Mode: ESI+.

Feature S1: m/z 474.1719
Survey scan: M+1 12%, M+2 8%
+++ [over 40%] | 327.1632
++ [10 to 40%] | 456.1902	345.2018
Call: Candidate ion formulas, none certain: C20H32N3O6S2+ 0.22. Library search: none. Retention 1898 s. CE 35.

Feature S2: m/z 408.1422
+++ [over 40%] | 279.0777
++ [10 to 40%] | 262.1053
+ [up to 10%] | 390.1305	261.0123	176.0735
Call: Candidate ion formulas, none certain: C16H27NO9P+ 0.47. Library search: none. Retention 1883 s. CE 35.

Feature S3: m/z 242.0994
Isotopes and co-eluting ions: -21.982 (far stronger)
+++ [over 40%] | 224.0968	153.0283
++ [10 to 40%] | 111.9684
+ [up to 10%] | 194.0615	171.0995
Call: Best ion formula, uncertain: C9H17NNaO5+. This ion alone may not settle the call. Much of the strong signal is not assigned to this ion. Retention 1804 s. CE 35.

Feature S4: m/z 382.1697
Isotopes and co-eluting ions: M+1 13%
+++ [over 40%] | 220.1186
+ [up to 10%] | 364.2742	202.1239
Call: No formula scored well. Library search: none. Retention 1745 s. CE 35.

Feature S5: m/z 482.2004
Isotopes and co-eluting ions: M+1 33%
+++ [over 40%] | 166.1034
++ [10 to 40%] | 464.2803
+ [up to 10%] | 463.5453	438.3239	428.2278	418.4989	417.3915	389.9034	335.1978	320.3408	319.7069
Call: Candidate ion formulas, none certain: C25H31F2KN3O2+ 0.46. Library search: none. Retention 1742 s. CE 35.

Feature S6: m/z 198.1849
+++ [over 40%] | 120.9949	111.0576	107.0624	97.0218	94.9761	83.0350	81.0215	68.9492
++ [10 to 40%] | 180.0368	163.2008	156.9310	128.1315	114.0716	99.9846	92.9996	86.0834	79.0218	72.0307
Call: Best ion formula, uncertain: C12H24NO+. Much of the strong signal is not assigned to this ion. Retention 1933 s. CE 35.

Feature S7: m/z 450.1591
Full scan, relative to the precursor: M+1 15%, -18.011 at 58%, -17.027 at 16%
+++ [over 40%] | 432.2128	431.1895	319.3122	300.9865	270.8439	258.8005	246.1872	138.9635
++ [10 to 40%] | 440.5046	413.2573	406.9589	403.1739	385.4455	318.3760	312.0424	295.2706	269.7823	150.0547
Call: Best ion formula, uncertain: C24H30Cl2NO3+. Much of the strong signal is not assigned to this ion. Retention 1778 s. CE 35.

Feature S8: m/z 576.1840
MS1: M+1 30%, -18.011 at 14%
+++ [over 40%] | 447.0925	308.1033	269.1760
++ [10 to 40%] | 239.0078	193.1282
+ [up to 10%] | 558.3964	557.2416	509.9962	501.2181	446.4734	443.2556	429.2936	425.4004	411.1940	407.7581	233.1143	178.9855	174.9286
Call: Candidate ion formulas, none certain: C29H29F3NO8+ 0.23. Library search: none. Retention 1813 s. CE 35.

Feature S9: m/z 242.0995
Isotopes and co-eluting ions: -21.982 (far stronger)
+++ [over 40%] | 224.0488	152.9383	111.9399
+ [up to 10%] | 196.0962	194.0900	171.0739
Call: Best ion formula, uncertain: C9H17NNaO5+. This ion alone may not settle the call. Much of the strong signal is not assigned to this ion. Retention 1800 s. CE 35.

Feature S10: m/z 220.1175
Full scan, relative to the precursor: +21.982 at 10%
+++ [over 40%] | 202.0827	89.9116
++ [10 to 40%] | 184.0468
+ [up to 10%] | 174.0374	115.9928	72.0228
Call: Best ion formula, uncertain: C9H18NO5+. A better scan would help confirm this. Retention 1772 s. CE 35.

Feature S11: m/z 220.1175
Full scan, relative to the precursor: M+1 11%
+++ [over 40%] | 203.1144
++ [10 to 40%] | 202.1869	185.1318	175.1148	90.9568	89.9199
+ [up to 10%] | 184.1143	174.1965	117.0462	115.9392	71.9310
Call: Best ion formula, uncertain: C9H18NO5+. A better scan would help confirm this. Much of the strong signal is not assigned to this ion. Retention 1798 s. CE 35.

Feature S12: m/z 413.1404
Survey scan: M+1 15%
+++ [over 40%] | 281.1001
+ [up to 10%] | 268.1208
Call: Tentatively N6-Threonylcarbamoyladenosine, CC(O)C(NC(=O)Nc1ncnc2c1ncn2C1OC(CO)C(O)C1O)C(=O)O (C15H20N6O8, [M+H]+). Retention 1945 s. CE 35.
Possible structures for C15H20N6O8 [M+H]+ (probability): N6-Threonylcarbamoyladenosine, CC(O)C(NC(=O)Nc1ncnc2c1ncn2C1OC(CO)C(O)C1O)C(=O)O 65%; something else 35%
Annotated peaks: 281.1001 C10H13N6O4+

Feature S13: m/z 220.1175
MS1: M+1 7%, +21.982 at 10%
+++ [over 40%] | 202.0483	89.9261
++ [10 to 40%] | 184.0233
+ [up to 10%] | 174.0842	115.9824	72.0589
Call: Best ion formula, uncertain: C9H18NO5+. A better scan would help confirm this. Much of the strong signal is not assigned to this ion. Retention 1795 s. CE 35.

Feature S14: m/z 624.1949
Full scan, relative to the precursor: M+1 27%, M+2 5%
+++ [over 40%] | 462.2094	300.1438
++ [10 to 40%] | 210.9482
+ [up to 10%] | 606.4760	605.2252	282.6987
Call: Candidate ion formulas, none certain: C29H35KN3O10+ 0.10. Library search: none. Retention 1884 s. CE 35.

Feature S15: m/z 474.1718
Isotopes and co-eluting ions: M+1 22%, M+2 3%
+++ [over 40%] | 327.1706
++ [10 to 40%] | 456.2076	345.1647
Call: Candidate ion formulas, none certain: C20H32N3O6S2+ 0.18. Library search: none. Retention 1902 s. CE 35.

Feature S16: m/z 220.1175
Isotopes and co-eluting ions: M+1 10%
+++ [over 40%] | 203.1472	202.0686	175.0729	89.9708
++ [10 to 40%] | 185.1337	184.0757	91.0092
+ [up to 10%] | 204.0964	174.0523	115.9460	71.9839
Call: Best ion formula, uncertain: C9H18NO5+. A better scan would help confirm this. Much of the strong signal is not assigned to this ion. Retention 1794 s. CE 35.

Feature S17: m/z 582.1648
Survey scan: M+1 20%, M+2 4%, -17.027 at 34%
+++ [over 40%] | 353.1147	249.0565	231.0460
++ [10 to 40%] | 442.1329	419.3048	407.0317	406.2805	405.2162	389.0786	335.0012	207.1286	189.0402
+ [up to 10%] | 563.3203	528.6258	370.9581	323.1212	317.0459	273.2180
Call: No formula scored well. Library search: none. Retention 1913 s. CE 35.

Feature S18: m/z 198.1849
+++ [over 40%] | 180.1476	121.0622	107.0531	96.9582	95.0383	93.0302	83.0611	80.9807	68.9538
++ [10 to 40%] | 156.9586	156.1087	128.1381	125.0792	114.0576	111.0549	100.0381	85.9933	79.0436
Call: Best ion formula, uncertain: C12H24NO+. Much of the strong signal is not assigned to this ion. Retention 1827 s. CE 35.

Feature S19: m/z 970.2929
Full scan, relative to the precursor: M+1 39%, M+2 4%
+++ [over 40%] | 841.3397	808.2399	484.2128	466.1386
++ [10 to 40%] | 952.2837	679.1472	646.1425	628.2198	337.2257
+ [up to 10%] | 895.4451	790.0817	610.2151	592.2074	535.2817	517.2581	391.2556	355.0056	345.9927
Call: Mass differences fit H2O to 952.2837, C6H10O5 to 808.2399. No formula scored well. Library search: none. Retention 1891 s. CE 35.

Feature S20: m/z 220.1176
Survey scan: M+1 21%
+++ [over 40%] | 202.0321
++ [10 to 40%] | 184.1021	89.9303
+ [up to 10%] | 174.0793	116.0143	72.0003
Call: Best ion formula, uncertain: C9H18NO5+. A better scan would help confirm this. Much of the strong signal is not assigned to this ion. Retention 1770 s. CE 35.

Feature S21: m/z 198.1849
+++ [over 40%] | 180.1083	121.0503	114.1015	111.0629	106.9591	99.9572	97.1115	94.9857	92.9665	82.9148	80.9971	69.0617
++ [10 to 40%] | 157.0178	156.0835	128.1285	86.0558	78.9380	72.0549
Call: No formula scored well. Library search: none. Retention 1930 s. CE 35.

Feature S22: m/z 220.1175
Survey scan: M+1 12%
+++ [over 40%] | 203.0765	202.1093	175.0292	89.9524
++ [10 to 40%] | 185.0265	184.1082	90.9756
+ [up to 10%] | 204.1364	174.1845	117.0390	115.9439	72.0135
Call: Best ion formula, uncertain: C9H18NO5+. A better scan would help confirm this. Much of the strong signal is not assigned to this ion. Retention 1788 s. CE 35.

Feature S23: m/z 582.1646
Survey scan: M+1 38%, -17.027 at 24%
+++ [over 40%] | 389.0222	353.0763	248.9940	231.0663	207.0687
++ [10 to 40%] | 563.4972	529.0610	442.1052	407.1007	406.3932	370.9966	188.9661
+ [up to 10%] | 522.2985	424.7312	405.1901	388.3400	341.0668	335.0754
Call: Candidate ion formulas, none certain: C26H34NO10P2+ 0.49. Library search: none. Retention 1817 s. CE 35.

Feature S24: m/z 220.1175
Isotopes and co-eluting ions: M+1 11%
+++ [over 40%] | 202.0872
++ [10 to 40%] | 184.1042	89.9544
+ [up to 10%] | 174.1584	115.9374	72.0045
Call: Best ion formula, uncertain: C9H18NO5+. Much of the strong signal is not assigned to this ion. Retention 1797 s. CE 35.

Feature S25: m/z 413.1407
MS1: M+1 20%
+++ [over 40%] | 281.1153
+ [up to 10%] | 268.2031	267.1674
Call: Tentatively N6-Threonylcarbamoyladenosine, CC(O)C(NC(=O)Nc1ncnc2c1ncn2C1OC(CO)C(O)C1O)C(=O)O (C15H20N6O8, [M+H]+). A better scan would help confirm this. Retention 1942 s. CE 35.
Possible structures for C15H20N6O8 [M+H]+ (probability): N6-Threonylcarbamoyladenosine, CC(O)C(NC(=O)Nc1ncnc2c1ncn2C1OC(CO)C(O)C1O)C(=O)O 61%; something else 39%
Annotated peaks: 281.1153 C14H13N6O+

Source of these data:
Listed for the study as a whole: Petroselinum crispum, blank sample
Mass spectrometer: LTQ-FT (Thermo Fisher Scientific)
Run details: treatment: cultivation shelf grown; tissue: root; cultivar: Paramount
Title: LC-MS analysis of parsley
Accession: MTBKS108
